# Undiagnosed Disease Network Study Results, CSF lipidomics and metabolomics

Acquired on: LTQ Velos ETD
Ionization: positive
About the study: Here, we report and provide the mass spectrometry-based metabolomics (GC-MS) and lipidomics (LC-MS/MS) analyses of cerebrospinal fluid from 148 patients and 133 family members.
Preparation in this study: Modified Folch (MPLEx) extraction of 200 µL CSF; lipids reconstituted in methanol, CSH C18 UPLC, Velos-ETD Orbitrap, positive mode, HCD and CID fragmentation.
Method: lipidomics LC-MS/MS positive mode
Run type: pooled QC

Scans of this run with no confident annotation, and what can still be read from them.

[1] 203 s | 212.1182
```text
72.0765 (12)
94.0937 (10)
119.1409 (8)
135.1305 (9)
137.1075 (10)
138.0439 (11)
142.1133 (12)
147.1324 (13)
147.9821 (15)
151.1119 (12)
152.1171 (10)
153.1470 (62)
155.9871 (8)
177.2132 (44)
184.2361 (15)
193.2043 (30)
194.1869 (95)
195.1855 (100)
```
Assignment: Small ions: 151.1119 C10H15O+.

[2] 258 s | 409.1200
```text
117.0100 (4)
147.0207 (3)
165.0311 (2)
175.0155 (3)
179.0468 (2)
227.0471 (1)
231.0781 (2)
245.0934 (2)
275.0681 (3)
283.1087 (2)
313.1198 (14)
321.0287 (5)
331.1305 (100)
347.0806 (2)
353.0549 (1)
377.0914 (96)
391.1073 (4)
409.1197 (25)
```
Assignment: Reads as metal adduct ion. (p = 0.80)

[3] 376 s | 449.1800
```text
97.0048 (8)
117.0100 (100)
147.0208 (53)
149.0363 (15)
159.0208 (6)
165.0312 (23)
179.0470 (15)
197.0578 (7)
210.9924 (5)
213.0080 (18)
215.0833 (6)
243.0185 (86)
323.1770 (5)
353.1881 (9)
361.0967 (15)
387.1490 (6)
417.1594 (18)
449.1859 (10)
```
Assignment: Ranked ion formulas (unconfirmed): C20H31N2NaO6P+ 0.29.

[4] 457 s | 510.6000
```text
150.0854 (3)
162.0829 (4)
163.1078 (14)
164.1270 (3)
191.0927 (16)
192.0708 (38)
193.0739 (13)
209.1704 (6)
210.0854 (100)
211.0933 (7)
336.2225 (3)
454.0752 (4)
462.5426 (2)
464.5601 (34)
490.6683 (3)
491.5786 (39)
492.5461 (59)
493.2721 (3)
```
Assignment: Neutral losses: C2H6O to 464.5601. Small ions: 163.1078 C6H15N2O3+.

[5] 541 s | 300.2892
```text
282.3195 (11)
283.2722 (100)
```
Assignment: Composition C18H38NO2+; not identified further. Some main peaks are unassigned, so the spectrum may be mixed.

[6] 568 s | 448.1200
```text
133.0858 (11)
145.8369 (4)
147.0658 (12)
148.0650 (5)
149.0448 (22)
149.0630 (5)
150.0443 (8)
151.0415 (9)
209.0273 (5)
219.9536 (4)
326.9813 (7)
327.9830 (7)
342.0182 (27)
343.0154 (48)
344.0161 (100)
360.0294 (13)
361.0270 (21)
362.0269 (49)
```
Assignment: Small ions: 149.0448 C5H9O5+, 133.0858 C6H13O3+.

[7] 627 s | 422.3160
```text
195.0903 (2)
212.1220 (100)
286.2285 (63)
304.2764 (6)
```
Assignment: Best ion formula, uncertain: C27H40N3O+.

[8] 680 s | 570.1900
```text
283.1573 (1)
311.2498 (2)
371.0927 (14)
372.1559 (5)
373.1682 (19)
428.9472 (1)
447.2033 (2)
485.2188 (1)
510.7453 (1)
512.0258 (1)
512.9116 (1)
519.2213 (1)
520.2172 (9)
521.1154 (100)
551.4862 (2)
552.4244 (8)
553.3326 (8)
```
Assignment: Best ion formula, uncertain: C28H32N3O8S+. Some main peaks are unassigned, so the spectrum may be mixed.

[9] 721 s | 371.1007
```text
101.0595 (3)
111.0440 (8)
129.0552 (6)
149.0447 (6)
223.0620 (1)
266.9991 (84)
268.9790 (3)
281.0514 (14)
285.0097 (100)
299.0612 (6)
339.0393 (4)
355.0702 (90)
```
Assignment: Small ions: 149.0447 C5H9O5+, 111.0440 C6H7O2+.

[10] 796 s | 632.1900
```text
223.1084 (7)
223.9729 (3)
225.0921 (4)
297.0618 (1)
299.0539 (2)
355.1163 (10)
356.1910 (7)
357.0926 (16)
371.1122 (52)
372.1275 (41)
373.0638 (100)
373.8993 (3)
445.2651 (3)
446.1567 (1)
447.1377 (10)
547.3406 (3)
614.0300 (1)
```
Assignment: Reads as siloxane background ion. This scan alone may not settle the call. (p = 0.93)

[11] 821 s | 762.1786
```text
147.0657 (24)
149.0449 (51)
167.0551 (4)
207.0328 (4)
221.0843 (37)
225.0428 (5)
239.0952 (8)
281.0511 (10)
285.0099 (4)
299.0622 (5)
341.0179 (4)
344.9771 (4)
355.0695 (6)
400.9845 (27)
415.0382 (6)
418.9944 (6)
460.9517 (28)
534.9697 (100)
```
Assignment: Small ions: 149.0449 C5H9O5+, 147.0657 C6H11O4+.

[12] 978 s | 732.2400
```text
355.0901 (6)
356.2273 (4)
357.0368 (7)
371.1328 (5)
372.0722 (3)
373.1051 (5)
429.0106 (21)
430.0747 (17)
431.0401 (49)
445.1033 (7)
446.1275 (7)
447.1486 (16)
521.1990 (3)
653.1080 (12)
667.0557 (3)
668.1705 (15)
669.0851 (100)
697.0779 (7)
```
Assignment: Reads as siloxane background ion. This scan alone may not settle the call. (p = 0.93)

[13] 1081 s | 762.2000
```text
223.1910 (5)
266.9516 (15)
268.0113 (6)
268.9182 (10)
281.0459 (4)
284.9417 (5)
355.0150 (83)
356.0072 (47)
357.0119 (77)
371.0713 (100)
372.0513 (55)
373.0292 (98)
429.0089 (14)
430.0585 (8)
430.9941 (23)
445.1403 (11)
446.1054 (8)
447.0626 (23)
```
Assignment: Reads as siloxane background ion. This scan alone may not settle the call. (p = 0.93)

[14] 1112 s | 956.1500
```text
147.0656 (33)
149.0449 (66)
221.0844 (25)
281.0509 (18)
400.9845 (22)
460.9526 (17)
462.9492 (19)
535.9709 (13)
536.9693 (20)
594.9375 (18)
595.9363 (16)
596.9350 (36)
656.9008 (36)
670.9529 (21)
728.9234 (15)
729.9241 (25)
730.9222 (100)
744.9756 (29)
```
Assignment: Small ions: 149.0449 C5H9O5+, 147.0656 C6H11O4+.

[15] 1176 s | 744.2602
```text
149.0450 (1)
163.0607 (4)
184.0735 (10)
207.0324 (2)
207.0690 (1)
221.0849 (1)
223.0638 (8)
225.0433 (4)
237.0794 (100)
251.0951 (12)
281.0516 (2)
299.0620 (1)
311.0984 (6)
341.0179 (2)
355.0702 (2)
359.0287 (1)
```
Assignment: Ranked ion formulas (unconfirmed): C36H46N3O10S2+ 0.12.

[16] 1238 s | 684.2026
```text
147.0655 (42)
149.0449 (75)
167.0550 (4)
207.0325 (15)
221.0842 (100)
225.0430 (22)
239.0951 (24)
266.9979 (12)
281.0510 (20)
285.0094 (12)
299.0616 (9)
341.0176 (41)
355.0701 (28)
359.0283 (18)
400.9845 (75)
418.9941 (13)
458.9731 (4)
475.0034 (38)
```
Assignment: Small ions: 149.0449 C5H9O5+, 147.0655 C6H11O4+.

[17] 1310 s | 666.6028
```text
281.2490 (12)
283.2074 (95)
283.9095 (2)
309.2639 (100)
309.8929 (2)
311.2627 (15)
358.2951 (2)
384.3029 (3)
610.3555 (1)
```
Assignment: Best ion formula, uncertain: C41H80NO5+.

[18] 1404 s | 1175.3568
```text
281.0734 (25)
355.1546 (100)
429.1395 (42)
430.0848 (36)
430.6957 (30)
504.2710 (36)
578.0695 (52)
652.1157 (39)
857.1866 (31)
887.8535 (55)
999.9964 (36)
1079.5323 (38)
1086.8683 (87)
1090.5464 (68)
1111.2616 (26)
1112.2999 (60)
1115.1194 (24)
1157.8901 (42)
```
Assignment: Best ion formula, uncertain: C56H64NaO26+. Some main peaks are unassigned, so the spectrum may be mixed.

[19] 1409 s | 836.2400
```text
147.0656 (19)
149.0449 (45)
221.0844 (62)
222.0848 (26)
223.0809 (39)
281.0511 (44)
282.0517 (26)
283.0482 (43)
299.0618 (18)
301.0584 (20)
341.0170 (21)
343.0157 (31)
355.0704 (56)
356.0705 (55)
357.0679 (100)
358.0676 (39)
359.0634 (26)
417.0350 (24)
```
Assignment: Small ions: 149.0449 C5H9O5+, 147.0656 C6H11O4+.

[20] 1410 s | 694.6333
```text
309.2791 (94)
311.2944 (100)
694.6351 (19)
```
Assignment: Best ion formula, uncertain: C43H84NO5+. (p = 0.59).
Possible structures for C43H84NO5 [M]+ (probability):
- CCCCCCCCC=CCCCCCCCC(=O)OCC[N+](C)(CCO)CCOC(=O)CCCCCCCCCCCCCCCCC: 0.48
- not listed: 0.52
Assigned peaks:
- 309.2791 C20H37O2+
- 311.2944 C20H39O2+
- 694.6351 precursor

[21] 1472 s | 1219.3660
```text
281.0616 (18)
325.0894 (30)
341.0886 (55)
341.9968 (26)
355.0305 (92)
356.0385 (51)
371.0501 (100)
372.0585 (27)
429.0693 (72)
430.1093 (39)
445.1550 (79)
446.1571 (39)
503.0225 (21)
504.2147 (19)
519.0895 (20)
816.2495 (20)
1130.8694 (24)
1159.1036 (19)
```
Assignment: Best ion formula, uncertain: C54H68NaO30+. (p = 0.59).
Assigned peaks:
- 325.0894 C13H18NaO8+
- 355.0305 C14H11O11+
- 356.0385 C14H12O11+•
- 503.0225 C23H12NaO12+
- 504.2147 C30H32O7+•
- 519.0895 C25H20NaO11+

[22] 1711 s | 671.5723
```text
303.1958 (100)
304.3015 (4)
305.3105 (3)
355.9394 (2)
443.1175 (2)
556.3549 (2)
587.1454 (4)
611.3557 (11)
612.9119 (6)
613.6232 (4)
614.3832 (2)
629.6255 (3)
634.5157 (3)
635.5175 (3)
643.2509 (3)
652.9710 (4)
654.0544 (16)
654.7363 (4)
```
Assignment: Composition C45H76NaO2+; not identified further. This scan alone may not settle the call.
